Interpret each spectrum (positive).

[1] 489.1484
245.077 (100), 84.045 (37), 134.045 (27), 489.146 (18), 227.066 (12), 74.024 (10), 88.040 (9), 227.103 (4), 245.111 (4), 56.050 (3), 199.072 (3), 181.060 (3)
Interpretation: Tentatively PyroGlu-Asp, O=C(O)CC(NC(=O)C1CCC(=O)N1)C(=O)O or a related isomer (C9H12N2O6, [2M+H]+). Another ion of the same compound would help confirm this. (p = 0.57). RT = 11.5 min.
Peak assignments: m/z 74.024 C2H4NO2+ | m/z 84.045 C4H6NO+ | m/z 88.040 C3H6NO2+ | m/z 134.045 C4H8NO4+ | m/z 227.066 C9H11N2O5+ | m/z 227.103 C10H15N2O4+ | m/z 245.077 C9H13N2O6+ | m/z 489.146 precursor

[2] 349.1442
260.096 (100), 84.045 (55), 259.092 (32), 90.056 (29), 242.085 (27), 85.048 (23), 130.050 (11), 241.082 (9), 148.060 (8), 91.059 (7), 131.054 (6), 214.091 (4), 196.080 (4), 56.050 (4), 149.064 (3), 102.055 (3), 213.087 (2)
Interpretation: Ion formula C13H22N3O8+; adduct and structure open. The selected precursor is its M+1 isotope peak. RT = 11.2 min

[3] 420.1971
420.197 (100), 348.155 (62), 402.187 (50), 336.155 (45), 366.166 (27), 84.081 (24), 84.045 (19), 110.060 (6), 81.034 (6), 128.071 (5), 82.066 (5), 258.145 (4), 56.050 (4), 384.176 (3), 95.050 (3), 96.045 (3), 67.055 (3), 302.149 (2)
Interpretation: Ion formula probably C17H30N3O9+. (p = 0.68). RT = 11.2 min.
Ranked candidates for C17H29N3O9 [M+H]+: 0.15 O=C1CCC(C(=O)NC(CCCCNCC(=O)C(O)C(O)C(O)CO)C(=O)O)N1 (in silico) | 0.85 other
Peak assignments: m/z 56.050 C3H6N+ | m/z 67.055 C5H7+ | m/z 81.034 C5H5O+ | m/z 82.066 C5H8N+ | m/z 84.045 C4H6NO+ | m/z 84.081 C5H10N+ | m/z 95.050 C6H7O+ | m/z 96.045 C5H6NO+ | m/z 110.060 C6H8NO+ | m/z 128.071 C6H10NO2+ | m/z 258.145 C11H20N3O4+ | m/z 336.155 C16H22N3O5+ | m/z 348.155 C17H22N3O5+ | m/z 366.166 C17H24N3O6+ | m/z 384.176 C17H26N3O7+ | m/z 402.187 C17H28N3O8+ | m/z 420.197 precursor

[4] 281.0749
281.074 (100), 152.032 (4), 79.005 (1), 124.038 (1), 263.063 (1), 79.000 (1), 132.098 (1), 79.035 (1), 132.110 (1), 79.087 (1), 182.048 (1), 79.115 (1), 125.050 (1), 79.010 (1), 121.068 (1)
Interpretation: Ion formula C10H14N2NaO6+; adduct and structure open. Another ion of the same compound would help confirm this. RT = 11.2 min

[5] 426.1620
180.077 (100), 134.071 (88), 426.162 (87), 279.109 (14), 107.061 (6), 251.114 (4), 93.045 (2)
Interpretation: Tentative formulas, best first: C17H24N5O8+ (score 0.65, explains 100%). If right, neutral C17H23N5O8, [M+H]+. Under C17H24N5O8+: fragment formulas: 180.077 C8H10N3O2+, 134.071 C7H8N3+, 107.061 C6H7N2+. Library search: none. RT = 12.9 min

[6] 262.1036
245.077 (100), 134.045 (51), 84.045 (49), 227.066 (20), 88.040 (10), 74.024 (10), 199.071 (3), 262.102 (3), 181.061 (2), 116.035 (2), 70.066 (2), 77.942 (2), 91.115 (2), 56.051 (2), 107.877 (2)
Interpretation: Ion C9H16N3O6+, likely [M+H]+ of C9H15N3O6; structure open. (p = 0.78). RT = 11.4 min.
Ranked candidates: 0.37 Gln-Asp, NC(=O)CCC(N)C(=O)NC(CC(=O)O)C(=O)O as [M+H]+ | 0.27 PyroGlu-Asp, O=C(O)CC(NC(=O)C1CCC(=O)N1)C(=O)O as [M+NH4]+ | 0.36 other
Peak assignments: m/z 74.024 C2H4NO2+ | m/z 84.045 C4H6NO+ | m/z 88.040 C3H6NO2+ | m/z 134.045 C4H8NO4+ | m/z 227.066 C9H11N2O5+ | m/z 245.077 C9H13N2O6+ | m/z 262.102 precursor

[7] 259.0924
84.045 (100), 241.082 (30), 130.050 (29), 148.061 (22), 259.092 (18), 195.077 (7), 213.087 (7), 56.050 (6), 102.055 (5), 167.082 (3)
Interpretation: Tentatively Glu-glu, NC(CCC(=O)O)C(=O)NC(CCC(=O)O)C(=O)O or a related isomer (C10H16N2O7, [M+H-H2O]+). Likely class: Carboxylic acids and derivatives. (p = 0.54). RT = 11.0 min.
Ranked candidates: 0.54 Glu-glu, NC(CCC(=O)O)C(=O)NC(CCC(=O)O)C(=O)O as [M+H-H2O]+ | 0.17 PyroGlu-Glu, O=C(O)CCC(NC(=O)C1CCC(=O)N1)C(=O)O as [M+H]+ | 0.08 .gamma.-Glutamyl-L-glutamic Acid, NC(CCC(=O)NC(CCC(=O)O)C(=O)O)C(=O)O as [M+H-H2O]+ | 0.21 other
Peak assignments: m/z 56.050 C3H6N+ | m/z 84.045 C4H6NO+ | m/z 102.055 C4H8NO2+ | m/z 130.050 C5H8NO3+ | m/z 148.061 C5H10NO4+ | m/z 195.077 C9H11N2O3+ | m/z 213.087 C9H13N2O4+ | m/z 241.082 C10H13N2O5+ | m/z 259.092 precursor

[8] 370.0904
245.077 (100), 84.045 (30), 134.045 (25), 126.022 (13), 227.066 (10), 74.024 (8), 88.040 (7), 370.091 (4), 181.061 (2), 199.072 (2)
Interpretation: Low-mass fragments fit 88.040 C3H6NO2+, 84.045 C4H6NO+, 74.024 C2H4NO2+. Often a marker: 84.045 (glutamate or glutamine fragment); isomers are possible. No formula scored well. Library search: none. RT = 11.5 min

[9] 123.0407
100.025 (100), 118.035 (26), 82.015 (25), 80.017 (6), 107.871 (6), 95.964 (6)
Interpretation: Probably not a sample metabolite as such: magnesium adduct ion, MgC4H7N2O+. (p = 0.90). RT = 12.6 min

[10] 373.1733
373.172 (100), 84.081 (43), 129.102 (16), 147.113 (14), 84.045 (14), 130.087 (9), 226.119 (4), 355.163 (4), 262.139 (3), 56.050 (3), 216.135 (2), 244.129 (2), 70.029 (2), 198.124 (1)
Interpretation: Tentatively PyroGlu-Asp-Lys, NCCCCC(NC(=O)C(CC(=O)O)NC(=O)C1CCC(=O)N1)C(=O)O or a related isomer (C15H24N4O7, [M+H]+). (p = 0.52). RT = 12.0 min.
Ranked candidates: 0.33 PyroGlu-Asp-Lys, NCCCCC(NC(=O)C(CC(=O)O)NC(=O)C1CCC(=O)N1)C(=O)O as [M+H]+ | 0.03 Glu-Asp-Lys, NCCCCC(NC(=O)C(CC(=O)O)NC(=O)C(N)CCC(=O)O)C(=O)O as [M+H-H2O]+ | 0.64 other
Peak assignments: m/z 56.050 C3H6N+ | m/z 84.045 C4H6NO+ | m/z 84.081 C5H10N+ | m/z 129.102 C6H13N2O+ | m/z 130.087 C6H12NO2+ | m/z 147.113 C6H15N2O2+ | m/z 216.135 C9H18N3O3+ | m/z 226.119 C10H16N3O3+ | m/z 244.129 C10H18N3O4+ | m/z 262.139 C10H20N3O5+ | m/z 355.163 C15H23N4O6+ | m/z 373.172 precursor

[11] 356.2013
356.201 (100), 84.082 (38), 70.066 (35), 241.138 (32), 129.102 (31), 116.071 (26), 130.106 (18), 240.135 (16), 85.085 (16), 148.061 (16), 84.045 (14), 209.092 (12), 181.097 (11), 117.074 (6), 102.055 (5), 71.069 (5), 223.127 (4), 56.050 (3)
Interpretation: Ion C16H27N4O5+, likely [M+H]+ of C16H26N4O5; structure open. The selected precursor is its M+1 isotope peak. (p = 0.88). RT = 10.9 min

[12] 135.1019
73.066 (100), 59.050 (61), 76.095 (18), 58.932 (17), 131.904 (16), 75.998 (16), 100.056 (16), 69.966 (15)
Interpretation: Ion C6H15O3+, likely [M+H]+ of C6H14O3; structure open. RT = 10.3 min

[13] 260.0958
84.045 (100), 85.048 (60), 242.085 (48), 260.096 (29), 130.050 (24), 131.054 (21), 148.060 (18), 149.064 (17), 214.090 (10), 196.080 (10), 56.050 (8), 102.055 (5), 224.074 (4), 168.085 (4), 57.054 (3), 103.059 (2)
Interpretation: Precursor loses H2O to 242.085, CH2O2 to 214.090, C5H7NO3 to 131.054. Low-mass fragments fit 130.050 C5H8NO3+, 84.045 C4H6NO+. Often a marker: 84.045 (glutamate or glutamine fragment); isomers are possible. No formula scored well. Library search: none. RT = 11.1 min

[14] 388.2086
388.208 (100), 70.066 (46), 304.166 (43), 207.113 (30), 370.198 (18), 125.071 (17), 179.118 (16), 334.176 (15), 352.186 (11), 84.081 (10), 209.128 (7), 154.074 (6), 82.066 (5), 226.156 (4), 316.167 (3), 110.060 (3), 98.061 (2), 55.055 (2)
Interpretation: Ion C17H30N3O7+, likely [M+H]+ of C17H29N3O7; structure open. Likely class: Carboxylic acids and derivatives. (p = 0.87). RT = 10.4 min.
Ranked candidates for C17H29N3O7 [M+H]+: 0.20 O=C(CNCCCCC1NC(=O)C2CCCN2C1=O)C(O)C(O)C(O)CO (in silico) | 0.80 other
Peak assignments: m/z 55.055 C4H7+ | m/z 70.066 C4H8N+ | m/z 82.066 C5H8N+ | m/z 84.081 C5H10N+ | m/z 98.061 C5H8NO+ | m/z 110.060 C6H8NO+ | m/z 125.071 C6H9N2O+ | m/z 154.074 C7H10N2O2+• | m/z 179.118 C10H15N2O+ | m/z 207.113 C11H15N2O2+ | m/z 209.128 C11H17N2O2+ | m/z 226.156 C11H20N3O2+ | m/z 304.166 C16H22N3O3+ | m/z 316.167 C17H22N3O3+ | m/z 334.176 C17H24N3O4+ | m/z 352.186 C17H26N3O5+ | m/z 370.198 C17H28N3O6+ | m/z 388.208 precursor

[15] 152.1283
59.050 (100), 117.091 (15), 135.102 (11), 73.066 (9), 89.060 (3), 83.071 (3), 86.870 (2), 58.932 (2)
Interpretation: Ion formula probably C6H18NO3+. This spectrum alone may not be enough to confirm it. (p = 0.84). RT = 11.6 min.
Peak assignments: m/z 59.050 C3H7O+ | m/z 73.066 C4H9O+ | m/z 117.091 C6H13O2+ | m/z 135.102 C6H15O3+

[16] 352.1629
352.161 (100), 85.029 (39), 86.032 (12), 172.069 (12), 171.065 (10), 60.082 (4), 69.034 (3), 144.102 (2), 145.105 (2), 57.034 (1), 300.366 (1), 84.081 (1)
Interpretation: Low-mass fragments fit 144.102 C7H14NO2+, 85.029 C4H5O2+. Often a marker: 85.029 (the acylcarnitine marker); isomers are possible. No formula scored well. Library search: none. RT = 10.6 min

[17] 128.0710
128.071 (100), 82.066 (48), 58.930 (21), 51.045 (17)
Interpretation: Ion formula probably C6H10NO2+. Likely class: Carboxylic acids and derivatives. (p = 0.82). RT = 11.9 min.
Ranked candidates for C6H9NO2 [M+H]+: 0.10 2,3,4,5-tetrahydropyridine-2-carboxylic acid, O=C(O)C1CCCC=N1 | 0.03 4-Methylene-proline, C=C1CNC(C(=O)O)C1 | 0.87 other
Peak assignments: m/z 82.066 C5H8N+ | m/z 128.071 precursor

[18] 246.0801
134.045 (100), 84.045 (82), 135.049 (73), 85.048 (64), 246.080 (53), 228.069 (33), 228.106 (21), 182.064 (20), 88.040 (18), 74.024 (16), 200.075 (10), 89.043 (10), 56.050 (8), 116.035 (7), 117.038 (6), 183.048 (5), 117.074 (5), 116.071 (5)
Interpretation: Ion formula C9H13N2O6+; adduct and structure open. The selected precursor is its M+1 isotope peak. RT = 11.4 min

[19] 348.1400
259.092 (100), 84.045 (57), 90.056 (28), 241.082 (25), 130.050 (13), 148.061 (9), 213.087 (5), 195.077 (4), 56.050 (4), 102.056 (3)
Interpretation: Tentatively CC(NC(=O)CCC(NC(=O)CCC(N)C(=O)O)C(=O)O)C(=O)O or a related isomer (C13H21N3O8, [M+H]+). (p = 0.52). RT = 11.2 min.
Ranked candidates for C13H21N3O8 [M+H]+: 0.24 CC(NC(=O)CCC(NC(=O)CCC(N)C(=O)O)C(=O)O)C(=O)O | 0.13 Glu-Glu-Ala, CC(NC(=O)C(CCC(=O)O)NC(=O)C(N)CCC(=O)O)C(=O)O | 0.06 Glu-Ala-Glu, CC(NC(=O)C(N)CCC(=O)O)C(=O)NC(CCC(=O)O)C(=O)O | 0.57 other
Peak assignments: m/z 84.045 C4H6NO+ | m/z 90.056 C3H8NO2+ | m/z 130.050 C5H8NO3+ | m/z 148.061 C5H10NO4+ | m/z 213.087 C9H13N2O4+ | m/z 241.082 C10H13N2O5+ | m/z 259.092 C10H15N2O6+

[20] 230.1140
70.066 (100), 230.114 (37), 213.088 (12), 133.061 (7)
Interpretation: Tentatively prolylasparagine, NC(=O)CC(NC(=O)C1CCCN1)C(=O)O or a related isomer (C9H15N3O4, [M+H]+). Likely class: Peptidomimetics. (p = 0.69). RT = 10.4 min.
Ranked candidates for C9H15N3O4 [M+H]+: 0.69 prolylasparagine, NC(=O)CC(NC(=O)C1CCCN1)C(=O)O | 0.31 other
Peak assignments: m/z 70.066 C4H8N+ | m/z 133.061 C4H9N2O3+ | m/z 213.088 C9H13N2O4+ | m/z 230.114 precursor

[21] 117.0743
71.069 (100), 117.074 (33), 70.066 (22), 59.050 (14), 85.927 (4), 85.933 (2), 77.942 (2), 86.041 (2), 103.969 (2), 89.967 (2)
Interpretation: Precursor loses CH2O2 to 71.069. No formula scored well. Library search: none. RT = 10.4 min

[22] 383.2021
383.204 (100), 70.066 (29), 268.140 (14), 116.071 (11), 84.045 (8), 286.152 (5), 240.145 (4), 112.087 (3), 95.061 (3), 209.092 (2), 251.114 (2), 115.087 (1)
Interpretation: Ion C16H27N6O5+, likely [M+H]+ of C16H26N6O5; structure open. (p = 0.77). RT = 11.0 min.
Ranked candidates for C16H26N6O5 [M+H]+: 0.15 N=C(N)NCCCC(NC(=O)C1CCC(=O)N1)C(=O)N1CCCC1C(=O)O (in silico) | 0.85 other
Peak assignments: m/z 70.066 C4H8N+ | m/z 84.045 C4H6NO+ | m/z 95.061 C5H7N2+ | m/z 112.087 C5H10N3+ | m/z 115.087 C5H11N2O+ | m/z 116.071 C5H10NO2+ | m/z 209.092 C10H13N2O3+ | m/z 240.145 C10H18N5O2+ | m/z 251.114 C11H15N4O3+ | m/z 268.140 C11H18N5O3+ | m/z 286.152 C11H20N5O4+ | m/z 383.204 precursor

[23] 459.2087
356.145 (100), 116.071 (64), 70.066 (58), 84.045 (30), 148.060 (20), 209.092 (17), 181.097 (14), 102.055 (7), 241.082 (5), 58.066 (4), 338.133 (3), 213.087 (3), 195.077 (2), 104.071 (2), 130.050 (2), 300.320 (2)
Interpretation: Tentative formulas, best first: C19H31N4O9+ (score 0.53, explains 92%). If right, neutral C19H30N4O9, [M+H]+. Under C19H31N4O9+: assigned ions: 356.145 C15H22N3O7+, 241.082 C10H13N2O5+, 209.092 C10H13N2O3+, 181.097 C9H13N2O2+, 148.060 C5H10NO4+, 116.071 C5H10NO2+, 102.055 C4H8NO2+, 84.045 C4H6NO+, 70.066 C4H8N+, 58.066 C3H8N+. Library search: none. RT = 10.2 min

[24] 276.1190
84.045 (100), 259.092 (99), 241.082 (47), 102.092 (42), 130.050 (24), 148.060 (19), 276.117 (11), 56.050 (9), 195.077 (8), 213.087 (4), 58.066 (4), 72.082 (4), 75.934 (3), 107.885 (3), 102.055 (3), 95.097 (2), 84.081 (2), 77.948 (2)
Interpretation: Ion C10H18N3O6+, likely [M+NH4]+ of C10H14N2O6; structure open. Likely class: Carboxylic acids and derivatives. (p = 0.82). RT = 11.2 min.
Peak assignments: m/z 56.050 C3H6N+ | m/z 58.066 C3H8N+ | m/z 84.045 C4H6NO+ | m/z 102.092 C5H12NO+ | m/z 130.050 C5H8NO3+ | m/z 148.060 C5H10NO4+ | m/z 195.077 C9H11N2O3+ | m/z 213.087 C9H13N2O4+ | m/z 241.082 C10H13N2O5+ | m/z 259.092 C10H15N2O6+ | m/z 276.117 precursor

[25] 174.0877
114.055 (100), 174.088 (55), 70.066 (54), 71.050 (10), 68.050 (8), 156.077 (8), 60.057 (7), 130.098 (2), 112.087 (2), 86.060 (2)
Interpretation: [M+H]+ of C6H11N3O3; best candidate, uncertain: 2-oxoarginine, N=C(N)NCCCC(=O)C(=O)O. Likely class: Carboxylic acids and derivatives. (p = 0.69). RT = 10.7 min.
Ranked candidates for C6H11N3O3 [M+H]+: 0.69 2-oxoarginine, N=C(N)NCCCC(=O)C(=O)O | 0.31 other
Peak assignments: m/z 68.050 C4H6N+ | m/z 70.066 C4H8N+ | m/z 71.050 C4H7O+ | m/z 114.055 C5H8NO2+ | m/z 156.077 C6H10N3O2+ | m/z 174.088 precursor

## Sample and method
Sample origin: Homo sapiens
Mass spectrometer: Thermo Q Exactive HF hybrid Orbitrap
Material: feces
Time: infancy
Clinical group: peanut allergic
This injection: allergic infant: Allergic infant; chromatography: HILIC; SeQuant ZIC-pHILIC (150 x 2.1 mm,5um)
Title: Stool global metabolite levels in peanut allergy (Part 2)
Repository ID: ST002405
